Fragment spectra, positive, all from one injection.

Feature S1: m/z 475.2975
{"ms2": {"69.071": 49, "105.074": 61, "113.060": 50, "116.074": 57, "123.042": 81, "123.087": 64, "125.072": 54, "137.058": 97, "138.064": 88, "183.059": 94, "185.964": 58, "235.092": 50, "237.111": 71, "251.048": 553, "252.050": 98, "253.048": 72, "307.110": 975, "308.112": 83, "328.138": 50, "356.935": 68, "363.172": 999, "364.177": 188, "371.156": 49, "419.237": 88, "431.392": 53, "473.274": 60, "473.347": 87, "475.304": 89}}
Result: [M+H]+ of C28H43O4P; best candidate, uncertain: bis(2,4-ditert-butylphenyl) hydrogen phosphate, CC(C)(C)c1ccc(OP(=O)(O)Oc2ccc(C(C)(C)C)cc2C(C)(C)C)c(C(C)(C)C)c1. Class: Organic phosphoric acids and derivatives. Estimated probability 0.66. Observed at 10.6 min.
Structure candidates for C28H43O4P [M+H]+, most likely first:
- 0.66 bis(2,4-ditert-butylphenyl) hydrogen phosphate, CC(C)(C)c1ccc(OP(=O)(O)Oc2ccc(C(C)(C)C)cc2C(C)(C)C)c(C(C)(C)C)c1
- 0.34 none of these
Annotated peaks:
- m/z 419.237 C24H36O4P+
- m/z 363.172 C20H28O4P+
- m/z 307.110 C16H20O4P+
- m/z 69.071 C5H9+

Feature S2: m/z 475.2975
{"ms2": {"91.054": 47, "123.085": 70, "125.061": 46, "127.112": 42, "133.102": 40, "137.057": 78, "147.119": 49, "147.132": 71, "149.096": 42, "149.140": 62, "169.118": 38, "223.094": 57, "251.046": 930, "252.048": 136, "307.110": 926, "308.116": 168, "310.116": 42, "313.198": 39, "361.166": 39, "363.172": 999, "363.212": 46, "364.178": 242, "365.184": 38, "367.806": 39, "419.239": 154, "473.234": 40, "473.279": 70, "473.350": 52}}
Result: Likely formula C28H43O4P ([M+H]+, ion C28H44O4P+). Class: Organic phosphoric acids and derivatives. Estimated probability 0.87. Observed at 10.6 min.
Structure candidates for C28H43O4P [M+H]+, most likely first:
- 0.30 bis(2,4-ditert-butylphenyl) hydrogen phosphate, CC(C)(C)c1ccc(OP(=O)(O)Oc2ccc(C(C)(C)C)cc2C(C)(C)C)c(C(C)(C)C)c1
- 0.07 bis(2,6-ditert-butylphenyl) hydrogen phosphate, CC(C)(C)c1cccc(C(C)(C)C)c1OP(=O)(O)Oc1c(C(C)(C)C)cccc1C(C)(C)C
- 0.04 CC(C)(C)CC(C)(C)c1ccc(OP(=O)(O)Oc2ccc(C(C)(C)CC(C)(C)C)cc2)cc1
- 0.03 bis(3,5-ditert-butylphenyl) hydrogen phosphate, CC(C)(C)c1cc(OP(=O)(O)Oc2cc(C(C)(C)C)cc(C(C)(C)C)c2)cc(C(C)(C)C)c1
- 0.56 none of these
Annotated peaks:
- m/z 363.172 C20H28O4P+
- m/z 307.110 C16H20O4P+
- m/z 251.046 C12H12O4P+
- m/z 149.096 C10H13O+
- m/z 133.102 C10H13+
- m/z 127.112 C8H15O+
- m/z 91.054 C7H7+

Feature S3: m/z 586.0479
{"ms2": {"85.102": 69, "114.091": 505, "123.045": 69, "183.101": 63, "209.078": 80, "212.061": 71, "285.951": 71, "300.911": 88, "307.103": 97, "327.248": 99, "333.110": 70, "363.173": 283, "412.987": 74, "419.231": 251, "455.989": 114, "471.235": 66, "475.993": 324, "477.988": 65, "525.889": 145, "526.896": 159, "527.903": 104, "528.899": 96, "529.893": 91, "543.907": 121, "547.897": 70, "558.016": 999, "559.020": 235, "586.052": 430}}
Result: Mass differences fit C2H4 to 558.016. Small ions: 123.045 C7H7O2+, 85.102 C6H13+. Formula: undetermined. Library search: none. Observed at 10.2 min.

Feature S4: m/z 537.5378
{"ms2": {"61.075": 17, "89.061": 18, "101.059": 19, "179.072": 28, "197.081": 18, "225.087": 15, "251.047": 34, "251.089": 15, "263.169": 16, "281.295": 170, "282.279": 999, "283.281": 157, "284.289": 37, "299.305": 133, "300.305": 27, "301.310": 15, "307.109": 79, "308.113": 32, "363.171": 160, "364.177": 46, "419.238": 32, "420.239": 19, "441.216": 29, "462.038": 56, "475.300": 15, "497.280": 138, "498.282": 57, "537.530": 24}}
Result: Tentatively N-[2-(hexadecanoylamino)ethyl]hexadecanamide, CCCCCCCCCCCCCCCC(=O)NCCNC(=O)CCCCCCCCCCCCCCC or a related isomer (C34H68N2O2, [M+H]+). Class: Fatty Acyls. Estimated probability 0.67. Observed at 10.5 min.
Structure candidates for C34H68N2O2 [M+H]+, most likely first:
- 0.67 N-[2-(hexadecanoylamino)ethyl]hexadecanamide, CCCCCCCCCCCCCCCC(=O)NCCNC(=O)CCCCCCCCCCCCCCC
- 0.33 none of these
Annotated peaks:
- m/z 537.530 precursor
- m/z 299.305 C18H39N2O+
- m/z 282.279 C18H36NO+
- m/z 281.295 C18H37N2+

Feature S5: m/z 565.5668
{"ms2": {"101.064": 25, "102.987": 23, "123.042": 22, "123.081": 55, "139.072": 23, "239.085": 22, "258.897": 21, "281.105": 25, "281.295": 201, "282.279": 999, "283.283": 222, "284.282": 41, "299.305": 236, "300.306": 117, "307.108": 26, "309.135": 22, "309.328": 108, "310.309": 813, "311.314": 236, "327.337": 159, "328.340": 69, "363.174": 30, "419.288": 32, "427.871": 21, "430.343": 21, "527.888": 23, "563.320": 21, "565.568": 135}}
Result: Likely N-[2-(hexadecanoylamino)ethyl]octadecanamide, CCCCCCCCCCCCCCCCCC(=O)NCCNC(=O)CCCCCCCCCCCCCCC or a close isomer (C36H72N2O2, [M+H]+). Estimated probability 0.72. Observed at 10.3 min.
Structure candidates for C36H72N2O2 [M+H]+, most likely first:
- 0.72 N-[2-(hexadecanoylamino)ethyl]octadecanamide, CCCCCCCCCCCCCCCCCC(=O)NCCNC(=O)CCCCCCCCCCCCCCC
- 0.28 none of these
Annotated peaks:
- m/z 565.568 precursor
- m/z 327.337 C20H43N2O+
- m/z 310.309 C20H40NO+
- m/z 299.305 C18H39N2O+
- m/z 282.279 C18H36NO+
- m/z 281.295 C18H37N2+
- m/z 123.081 C8H11O+

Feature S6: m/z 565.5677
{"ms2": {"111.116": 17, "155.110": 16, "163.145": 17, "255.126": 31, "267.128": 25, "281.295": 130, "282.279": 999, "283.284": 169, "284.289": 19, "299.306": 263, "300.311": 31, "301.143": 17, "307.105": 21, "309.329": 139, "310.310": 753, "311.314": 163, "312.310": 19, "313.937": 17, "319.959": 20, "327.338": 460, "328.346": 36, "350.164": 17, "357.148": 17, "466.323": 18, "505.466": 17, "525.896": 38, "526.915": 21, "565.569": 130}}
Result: Likely N-[2-(hexadecanoylamino)ethyl]octadecanamide, CCCCCCCCCCCCCCCCCC(=O)NCCNC(=O)CCCCCCCCCCCCCCC or a close isomer (C36H72N2O2, [M+H]+). Class: Fatty Acyls. Estimated probability 0.73. Observed at 10.5 min.
Structure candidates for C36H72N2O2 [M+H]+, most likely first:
- 0.73 N-[2-(hexadecanoylamino)ethyl]octadecanamide, CCCCCCCCCCCCCCCCCC(=O)NCCNC(=O)CCCCCCCCCCCCCCC
- 0.27 none of these
Annotated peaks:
- m/z 565.569 precursor
- m/z 327.338 C20H43N2O+
- m/z 310.310 C20H40NO+
- m/z 299.306 C18H39N2O+
- m/z 282.279 C18H36NO+
- m/z 281.295 C18H37N2+

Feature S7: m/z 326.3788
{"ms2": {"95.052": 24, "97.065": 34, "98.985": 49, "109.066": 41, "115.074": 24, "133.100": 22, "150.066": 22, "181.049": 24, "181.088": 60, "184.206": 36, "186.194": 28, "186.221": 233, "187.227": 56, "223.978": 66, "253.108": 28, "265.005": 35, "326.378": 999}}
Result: Likely Didecyl-dimethylammonium, CCCCCCCCCC[N+](C)(C)CCCCCCCCCC or a close isomer (C22H48N, [M]+). Observed at 10.4 min.

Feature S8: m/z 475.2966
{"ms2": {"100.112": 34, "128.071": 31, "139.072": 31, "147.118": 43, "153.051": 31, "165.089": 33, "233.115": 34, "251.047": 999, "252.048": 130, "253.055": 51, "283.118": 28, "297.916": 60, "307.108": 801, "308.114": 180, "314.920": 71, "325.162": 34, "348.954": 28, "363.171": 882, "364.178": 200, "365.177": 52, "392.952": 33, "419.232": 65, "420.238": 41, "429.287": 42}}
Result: Likely formula C28H43O4P ([M+H]+, ion C28H44O4P+). Class: Organic phosphoric acids and derivatives. Estimated probability 0.89. Observed at 10.6 min.
Structure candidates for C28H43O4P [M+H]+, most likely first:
- 0.30 bis(2,4-ditert-butylphenyl) hydrogen phosphate, CC(C)(C)c1ccc(OP(=O)(O)Oc2ccc(C(C)(C)C)cc2C(C)(C)C)c(C(C)(C)C)c1
- 0.07 bis(2,6-ditert-butylphenyl) hydrogen phosphate, CC(C)(C)c1cccc(C(C)(C)C)c1OP(=O)(O)Oc1c(C(C)(C)C)cccc1C(C)(C)C
- 0.04 CC(C)(C)CC(C)(C)c1ccc(OP(=O)(O)Oc2ccc(C(C)(C)CC(C)(C)C)cc2)cc1
- 0.03 bis(3,5-ditert-butylphenyl) hydrogen phosphate, CC(C)(C)c1cc(OP(=O)(O)Oc2cc(C(C)(C)C)cc(C(C)(C)C)c2)cc(C(C)(C)C)c1
- 0.56 none of these
Annotated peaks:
- m/z 419.232 C24H36O4P+
- m/z 363.171 C20H28O4P+
- m/z 307.108 C16H20O4P+
- m/z 147.118 C11H15+

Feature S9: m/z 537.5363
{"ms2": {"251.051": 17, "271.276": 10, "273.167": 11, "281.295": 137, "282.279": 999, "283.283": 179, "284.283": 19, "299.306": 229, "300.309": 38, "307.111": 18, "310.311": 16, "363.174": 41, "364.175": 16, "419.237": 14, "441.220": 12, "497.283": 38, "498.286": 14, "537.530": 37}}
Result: Tentatively N-[2-(hexadecanoylamino)ethyl]hexadecanamide, CCCCCCCCCCCCCCCC(=O)NCCNC(=O)CCCCCCCCCCCCCCC or a related isomer (C34H68N2O2, [M+H]+). Class: Fatty Acyls. Estimated probability 0.67. Observed at 10.5 min.
Structure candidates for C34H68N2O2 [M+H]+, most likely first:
- 0.67 N-[2-(hexadecanoylamino)ethyl]hexadecanamide, CCCCCCCCCCCCCCCC(=O)NCCNC(=O)CCCCCCCCCCCCCCC
- 0.33 none of these
Annotated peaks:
- m/z 537.530 precursor
- m/z 299.306 C18H39N2O+
- m/z 282.279 C18H36NO+
- m/z 281.295 C18H37N2+

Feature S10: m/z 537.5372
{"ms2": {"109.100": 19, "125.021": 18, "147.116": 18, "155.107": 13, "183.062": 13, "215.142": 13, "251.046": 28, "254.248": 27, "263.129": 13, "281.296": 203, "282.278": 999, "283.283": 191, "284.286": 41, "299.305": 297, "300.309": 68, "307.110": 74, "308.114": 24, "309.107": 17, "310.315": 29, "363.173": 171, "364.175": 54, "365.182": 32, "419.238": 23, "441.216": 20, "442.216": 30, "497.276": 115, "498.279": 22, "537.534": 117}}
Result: Tentatively N-[2-(hexadecanoylamino)ethyl]hexadecanamide, CCCCCCCCCCCCCCCC(=O)NCCNC(=O)CCCCCCCCCCCCCCC or a related isomer (C34H68N2O2, [M+H]+). Class: Fatty Acyls. This scan alone may not settle the call. Estimated probability 0.67. Observed at 10.5 min.
Structure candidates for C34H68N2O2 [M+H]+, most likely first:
- 0.67 N-[2-(hexadecanoylamino)ethyl]hexadecanamide, CCCCCCCCCCCCCCCC(=O)NCCNC(=O)CCCCCCCCCCCCCCC
- 0.33 none of these
Annotated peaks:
- m/z 537.534 precursor
- m/z 299.305 C18H39N2O+
- m/z 282.278 C18H36NO+
- m/z 281.296 C18H37N2+

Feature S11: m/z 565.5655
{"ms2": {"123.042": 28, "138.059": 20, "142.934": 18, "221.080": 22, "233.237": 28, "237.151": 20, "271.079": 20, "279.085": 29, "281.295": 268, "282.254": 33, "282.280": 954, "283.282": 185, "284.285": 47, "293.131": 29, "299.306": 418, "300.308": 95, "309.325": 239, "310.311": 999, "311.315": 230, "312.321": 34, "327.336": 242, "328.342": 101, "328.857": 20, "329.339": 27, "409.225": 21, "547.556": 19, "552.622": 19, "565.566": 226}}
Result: Likely N-[2-(hexadecanoylamino)ethyl]octadecanamide, CCCCCCCCCCCCCCCCCC(=O)NCCNC(=O)CCCCCCCCCCCCCCC or a close isomer (C36H72N2O2, [M+H]+). Estimated probability 0.72. Observed at 10.6 min.
Structure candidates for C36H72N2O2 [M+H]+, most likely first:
- 0.72 N-[2-(hexadecanoylamino)ethyl]octadecanamide, CCCCCCCCCCCCCCCCCC(=O)NCCNC(=O)CCCCCCCCCCCCCCC
- 0.28 none of these
Annotated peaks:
- m/z 565.566 precursor
- m/z 327.336 C20H43N2O+
- m/z 310.311 C20H40NO+
- m/z 309.325 C20H41N2+
- m/z 299.306 C18H39N2O+
- m/z 282.280 C18H36NO+
- m/z 281.295 C18H37N2+

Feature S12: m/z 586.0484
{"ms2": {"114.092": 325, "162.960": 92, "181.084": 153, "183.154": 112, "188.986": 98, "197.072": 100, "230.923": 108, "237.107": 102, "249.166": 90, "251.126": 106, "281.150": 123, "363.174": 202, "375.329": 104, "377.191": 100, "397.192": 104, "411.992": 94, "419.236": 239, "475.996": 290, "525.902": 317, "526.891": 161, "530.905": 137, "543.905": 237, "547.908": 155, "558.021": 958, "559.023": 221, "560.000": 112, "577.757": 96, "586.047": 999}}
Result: Mass differences fit C2H4 to 558.021. Small ions: 114.092 C6H12NO+. Formula: undetermined. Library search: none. Observed at 10.4 min.

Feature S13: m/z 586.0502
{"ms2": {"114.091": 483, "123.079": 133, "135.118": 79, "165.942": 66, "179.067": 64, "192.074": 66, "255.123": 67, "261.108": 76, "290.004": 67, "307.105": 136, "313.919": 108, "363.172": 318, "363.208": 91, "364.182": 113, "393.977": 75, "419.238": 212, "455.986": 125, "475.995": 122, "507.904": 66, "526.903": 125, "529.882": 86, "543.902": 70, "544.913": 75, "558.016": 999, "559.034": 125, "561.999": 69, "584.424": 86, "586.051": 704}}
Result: Mass differences fit C2H4 to 558.016. Formula: undetermined. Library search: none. Observed at 10.3 min.

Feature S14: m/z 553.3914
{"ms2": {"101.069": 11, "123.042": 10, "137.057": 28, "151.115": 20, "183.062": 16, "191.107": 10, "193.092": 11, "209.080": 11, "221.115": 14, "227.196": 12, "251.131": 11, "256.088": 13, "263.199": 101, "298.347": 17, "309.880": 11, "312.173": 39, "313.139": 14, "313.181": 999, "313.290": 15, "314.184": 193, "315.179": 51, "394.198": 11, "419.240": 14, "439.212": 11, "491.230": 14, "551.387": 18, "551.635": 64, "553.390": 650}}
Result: Ion formula probably C30H58NaO5S+. Estimated probability 0.71. Observed at 10.7 min.
Structure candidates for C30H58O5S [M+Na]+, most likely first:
- 0.37 Didodecyl 3,3'-sulphinylbispropionate, CCCCCCCCCCCCOC(=O)CC[S+]([O-])CCC(=O)OCCCCCCCCCCCC
- 0.63 none of these

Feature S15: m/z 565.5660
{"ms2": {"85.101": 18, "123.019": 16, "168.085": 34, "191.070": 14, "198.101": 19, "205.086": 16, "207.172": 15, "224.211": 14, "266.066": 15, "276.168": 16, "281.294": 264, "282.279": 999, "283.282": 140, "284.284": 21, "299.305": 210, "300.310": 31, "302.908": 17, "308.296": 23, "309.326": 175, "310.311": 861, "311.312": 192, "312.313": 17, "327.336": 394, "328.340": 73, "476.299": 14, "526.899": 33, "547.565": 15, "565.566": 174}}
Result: Likely N-[2-(hexadecanoylamino)ethyl]octadecanamide, CCCCCCCCCCCCCCCCCC(=O)NCCNC(=O)CCCCCCCCCCCCCCC or a close isomer (C36H72N2O2, [M+H]+). Class: Fatty Acyls. Estimated probability 0.73. Observed at 10.6 min.
Structure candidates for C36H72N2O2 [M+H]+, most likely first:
- 0.73 N-[2-(hexadecanoylamino)ethyl]octadecanamide, CCCCCCCCCCCCCCCCCC(=O)NCCNC(=O)CCCCCCCCCCCCCCC
- 0.27 none of these
Annotated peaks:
- m/z 565.566 precursor
- m/z 327.336 C20H43N2O+
- m/z 310.311 C20H40NO+
- m/z 309.326 C20H41N2+
- m/z 299.305 C18H39N2O+
- m/z 282.279 C18H36NO+
- m/z 281.294 C18H37N2+

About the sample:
MS platform: impact
Preparation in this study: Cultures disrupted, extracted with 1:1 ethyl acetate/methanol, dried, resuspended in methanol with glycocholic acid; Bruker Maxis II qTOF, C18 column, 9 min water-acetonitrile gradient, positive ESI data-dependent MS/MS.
This injection: medium: LB; setting: static 24-well plate, 37 C; time: 72 h; run type: medium control
Data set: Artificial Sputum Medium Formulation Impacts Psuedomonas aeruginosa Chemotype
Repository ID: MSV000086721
